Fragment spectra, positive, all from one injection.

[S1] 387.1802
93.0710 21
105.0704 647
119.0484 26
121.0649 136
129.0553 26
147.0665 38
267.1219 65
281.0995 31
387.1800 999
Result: C22H27O6+; most likely C22H26O6 as [M+H]+. No structure assigned. Confidence 0.89. It comes off at 0.7 min.
Assigned peaks: 387.1800 C22H27O6+ precursor; 267.1219 C14H19O5+; 129.0553 C6H9O3+; 121.0649 C8H9O+; 119.0484 C8H7O+; 105.0704 C8H9+
Chance of each structure for C22H26O6 [M+H]+: Cc1ccc(C2OC3COC(c4ccc(C)cc4)OC3C(C(O)CO)O2)cc1 (51%); Cc1ccc(C2OCC(C3OC(c4ccc(C)cc4)OC3C(O)CO)O2)cc1 (5%); Cc1ccc(C2OCC(C(O)C(O)C3COC(c4ccc(C)cc4)O3)O2)cc1 (4%); none of these (40%)

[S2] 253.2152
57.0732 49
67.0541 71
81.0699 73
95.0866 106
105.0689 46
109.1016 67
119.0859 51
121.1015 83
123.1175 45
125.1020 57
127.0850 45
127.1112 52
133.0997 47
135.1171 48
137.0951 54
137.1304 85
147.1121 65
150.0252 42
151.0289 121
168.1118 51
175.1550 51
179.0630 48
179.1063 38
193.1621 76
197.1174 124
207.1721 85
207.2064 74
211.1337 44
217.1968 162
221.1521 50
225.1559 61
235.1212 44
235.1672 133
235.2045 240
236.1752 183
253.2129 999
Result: Losses from the precursor: H2O to 235.2045, C2H6O to 207.1721. Small ions: 135.1171 C10H15+, 121.1015 C9H13+, 109.1016 C8H13+, 81.0699 C6H9+, 67.0541 C5H7+. No confident formula. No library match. It comes off at 0.7 min.

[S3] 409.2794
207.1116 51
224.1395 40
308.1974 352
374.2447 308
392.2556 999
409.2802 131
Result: Best ion formula, uncertain: C21H37N4O4+. Confidence 0.89. It comes off at 0.8 min.
Assigned peaks: 409.2802 C21H37N4O4+ precursor; 392.2556 C21H34N3O4+ (NH3 lost); 374.2447 C21H32N3O3+ (H2O + NH3 lost); 207.1116 C11H15N2O2+
Chance of each structure for C21H33N3O4 [M+NH4]+: CC(C)(C)C(=O)Nc1cc(NC(=O)C(C)(C)C)c(O)c(NC(=O)C(C)(C)C)c1 (in silico) (17%); none of these (83%)

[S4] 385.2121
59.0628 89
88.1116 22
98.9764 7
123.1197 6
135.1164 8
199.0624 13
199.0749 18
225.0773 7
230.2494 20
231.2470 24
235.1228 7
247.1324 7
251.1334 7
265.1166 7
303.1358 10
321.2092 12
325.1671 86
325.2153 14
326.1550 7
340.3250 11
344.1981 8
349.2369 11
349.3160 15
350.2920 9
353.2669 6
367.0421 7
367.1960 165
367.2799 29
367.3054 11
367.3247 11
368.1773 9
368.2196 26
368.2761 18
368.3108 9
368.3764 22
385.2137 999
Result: Best ion formula, uncertain: C22H29N2O4+. It comes off at 0.8 min.

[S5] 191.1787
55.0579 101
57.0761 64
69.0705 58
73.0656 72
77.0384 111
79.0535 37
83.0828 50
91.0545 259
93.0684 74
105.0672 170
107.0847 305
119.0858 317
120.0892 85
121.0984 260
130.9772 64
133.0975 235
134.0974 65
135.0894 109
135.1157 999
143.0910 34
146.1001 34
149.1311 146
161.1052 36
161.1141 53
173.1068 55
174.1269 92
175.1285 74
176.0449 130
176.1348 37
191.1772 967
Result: Losses from the precursor: C3H6 to 149.1311, C4H8 to 135.1157. Ranked ion formulas (unconfirmed): C14H23+, score 0.52. Assuming C14H23+: peaks explained: 135.1157 C10H15+, 119.0858 C9H11+, 107.0847 C8H11+, 91.0545 C7H7+, 77.0384 C6H5+, 69.0705 C5H9+. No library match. It comes off at 0.8 min.

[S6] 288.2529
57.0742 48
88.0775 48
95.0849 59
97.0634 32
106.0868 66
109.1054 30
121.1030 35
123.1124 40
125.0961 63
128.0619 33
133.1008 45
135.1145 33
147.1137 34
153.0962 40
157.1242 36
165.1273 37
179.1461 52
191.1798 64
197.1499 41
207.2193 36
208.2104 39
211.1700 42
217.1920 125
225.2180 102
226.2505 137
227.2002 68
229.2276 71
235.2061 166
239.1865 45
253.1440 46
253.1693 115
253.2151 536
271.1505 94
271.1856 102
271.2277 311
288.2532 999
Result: C16H34NO3+; most likely C16H30O3 as [M+NH4]+. No structure assigned. Confidence 0.76. It comes off at 0.9 min.
Assigned peaks: 288.2532 C16H34NO3+ precursor; 271.2277 C16H31O3+ (NH3 lost); 253.2151 C16H29O2+ (H2O + NH3 lost); 235.2061 C16H27O+ (2 H2O + NH3 lost); 227.2002 C14H27O2+ (C2H7NO lost); 191.1798 C14H23+ (C2H11NO3 lost); 133.1008 C10H13+; 125.0961 C8H13O+; 95.0849 C7H11+
Chance of each structure for C16H30O3 [M+NH4]+: 8-Oxohexadecanoic acid, CCCCCCCCC(=O)CCCCCCC(=O)O (23%); 9-Oxohexadecanoic acid, CCCCCCCC(=O)CCCCCCCC(=O)O (5%); 11-Oxohexadecanoic acid, CCCCCC(=O)CCCCCCCCCC(=O)O (4%); 10-keto palmitic acid, CCCCCCC(=O)CCCCCCCCC(=O)O (4%); 7-Keto palmitic acid, CCCCCCCCCC(=O)CCCCCC(=O)O (3%); none of these (61%)

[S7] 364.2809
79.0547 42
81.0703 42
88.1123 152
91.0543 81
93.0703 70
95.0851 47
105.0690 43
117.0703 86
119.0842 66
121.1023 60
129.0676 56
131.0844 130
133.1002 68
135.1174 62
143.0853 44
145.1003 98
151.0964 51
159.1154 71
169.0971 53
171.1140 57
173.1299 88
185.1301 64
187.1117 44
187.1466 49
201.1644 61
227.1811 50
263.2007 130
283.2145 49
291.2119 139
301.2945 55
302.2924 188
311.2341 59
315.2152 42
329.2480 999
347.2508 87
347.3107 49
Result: Small ions: 145.1003 C11H13+, 135.1174 C10H15+, 133.1002 C10H13+, 131.0844 C10H11+, 117.0703 C9H9+, 93.0703 C7H9+, 91.0543 C7H7+, 88.1123 C5H14N+. No confident formula. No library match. It comes off at 0.9 min.

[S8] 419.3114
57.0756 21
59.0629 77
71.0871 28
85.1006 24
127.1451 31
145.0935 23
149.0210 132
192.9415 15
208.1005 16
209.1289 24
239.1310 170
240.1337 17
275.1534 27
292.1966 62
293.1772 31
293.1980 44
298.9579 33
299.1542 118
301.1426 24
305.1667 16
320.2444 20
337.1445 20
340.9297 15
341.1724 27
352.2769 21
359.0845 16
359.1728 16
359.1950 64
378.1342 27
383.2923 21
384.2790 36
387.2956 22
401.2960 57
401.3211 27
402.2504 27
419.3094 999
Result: Small ions: 85.1006 C6H13+. No confident formula. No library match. It comes off at 0.9 min.

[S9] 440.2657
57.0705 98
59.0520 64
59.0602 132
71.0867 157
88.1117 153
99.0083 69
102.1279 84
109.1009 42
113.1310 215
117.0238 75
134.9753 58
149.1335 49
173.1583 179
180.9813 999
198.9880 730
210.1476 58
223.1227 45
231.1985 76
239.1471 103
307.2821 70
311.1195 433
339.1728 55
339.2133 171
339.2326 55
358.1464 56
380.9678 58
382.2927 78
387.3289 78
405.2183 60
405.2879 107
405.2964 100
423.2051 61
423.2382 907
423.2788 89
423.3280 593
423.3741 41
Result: Best ion formula, uncertain: C20H42NO7S+. A better scan would help confirm this. It comes off at 0.9 min.

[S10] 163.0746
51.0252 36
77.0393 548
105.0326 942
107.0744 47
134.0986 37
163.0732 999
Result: Ranked ion formulas (unconfirmed): C10H11O2+, score 0.56. Assuming C10H11O2+: fragment formulas: 105.0326 C7H5O+, 77.0393 C6H5+. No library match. It comes off at 0.9 min.

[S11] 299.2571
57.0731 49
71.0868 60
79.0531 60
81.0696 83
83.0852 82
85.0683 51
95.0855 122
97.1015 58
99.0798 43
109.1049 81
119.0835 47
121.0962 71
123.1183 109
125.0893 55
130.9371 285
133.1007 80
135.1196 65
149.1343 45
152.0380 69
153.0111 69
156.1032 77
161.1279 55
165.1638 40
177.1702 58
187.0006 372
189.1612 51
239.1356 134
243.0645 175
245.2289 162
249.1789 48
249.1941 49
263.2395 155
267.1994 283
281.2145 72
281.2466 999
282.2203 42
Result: Composition C18H35O3+; not identified further. A better scan would help confirm this. It comes off at 0.9 min.

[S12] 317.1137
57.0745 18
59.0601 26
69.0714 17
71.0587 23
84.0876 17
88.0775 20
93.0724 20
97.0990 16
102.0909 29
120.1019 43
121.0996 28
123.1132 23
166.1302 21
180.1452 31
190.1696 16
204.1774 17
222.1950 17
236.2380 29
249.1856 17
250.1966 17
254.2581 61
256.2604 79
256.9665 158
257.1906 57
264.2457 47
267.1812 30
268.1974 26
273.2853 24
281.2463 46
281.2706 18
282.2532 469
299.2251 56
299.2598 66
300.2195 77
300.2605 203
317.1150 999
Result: Small ions: 120.1019 C5H14NO2+, 59.0601 C2H7N2+. No confident formula. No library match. It comes off at 0.9 min.

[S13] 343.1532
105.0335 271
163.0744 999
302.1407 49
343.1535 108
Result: Tentatively Di(propylene glycol) dibenzoate, CC(COCC(C)OC(=O)c1ccccc1)OC(=O)c1ccccc1 (C20H22O5, [M+H]+). Likely class: Benzene and substituted derivatives. Confidence 0.69. It comes off at 0.9 min.
Assigned peaks: 343.1535 C20H23O5+ precursor; 163.0744 C10H11O2+; 105.0335 C7H5O+
Chance of each structure for C20H22O5 [M+H]+: Di(propylene glycol) dibenzoate, CC(COCC(C)OC(=O)c1ccccc1)OC(=O)c1ccccc1 (69%); 2-(2-benzoyloxypropoxy)propyl benzoate, CC(COC(=O)c1ccccc1)OCC(C)OC(=O)c1ccccc1 (9%); 3-(3-benzoyloxypropoxy)propyl benzoate, O=C(OCCCOCCCOC(=O)c1ccccc1)c1ccccc1 (8%); 2-(1-benzoyloxypropan-2-yloxy)propyl benzoate, CC(COC(=O)c1ccccc1)OC(C)COC(=O)c1ccccc1 (8%); none of these (6%)

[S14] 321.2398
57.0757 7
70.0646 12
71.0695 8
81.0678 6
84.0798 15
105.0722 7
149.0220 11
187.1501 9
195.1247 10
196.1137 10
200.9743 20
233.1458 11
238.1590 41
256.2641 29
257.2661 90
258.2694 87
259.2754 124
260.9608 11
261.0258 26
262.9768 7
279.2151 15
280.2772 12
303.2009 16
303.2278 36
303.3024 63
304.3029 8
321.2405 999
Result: Losses from the precursor: H2O to 303.2278. Small ions: 84.0798 C5H10N+, 70.0646 C4H8N+. No confident formula. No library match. It comes off at 1.0 min.

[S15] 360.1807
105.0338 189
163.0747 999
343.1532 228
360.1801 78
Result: [M+NH4]+ of C20H22O5; a weak lead is Di(propylene glycol) dibenzoate, CC(COCC(C)OC(=O)c1ccccc1)OC(=O)c1ccccc1 or something close to it. Confidence 0.58. It comes off at 1.0 min.
Assigned peaks: 360.1801 C20H26NO5+ precursor; 343.1532 C20H23O5+ (NH3 lost); 163.0747 C10H11O2+; 105.0338 C7H5O+
Chance of each structure for C20H22O5 [M+NH4]+: Di(propylene glycol) dibenzoate, CC(COCC(C)OC(=O)c1ccccc1)OC(=O)c1ccccc1 (40%); 3-(3-benzoyloxypropoxy)propyl benzoate, O=C(OCCCOCCCOC(=O)c1ccccc1)c1ccccc1 (8%); 2-(2-benzoyloxypropoxy)propyl benzoate, CC(COC(=O)c1ccccc1)OCC(C)OC(=O)c1ccccc1 (4%); 2-(1-benzoyloxypropan-2-yloxy)propyl benzoate, CC(COC(=O)c1ccccc1)OC(C)COC(=O)c1ccccc1 (3%); none of these (45%)

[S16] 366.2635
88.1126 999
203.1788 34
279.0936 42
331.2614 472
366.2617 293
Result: Best ion formula, uncertain: C21H36NO4+. A better scan would help confirm this. Confidence 0.82. It comes off at 1.0 min.
Assigned peaks: 366.2617 C21H36NO4+ precursor; 88.1126 C5H14N+

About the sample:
Sample origin: Mus musculus
Sample metadata: genotype: wild type; method: QTOF positive mode; treatment: BSA (control); material: macrophages
Data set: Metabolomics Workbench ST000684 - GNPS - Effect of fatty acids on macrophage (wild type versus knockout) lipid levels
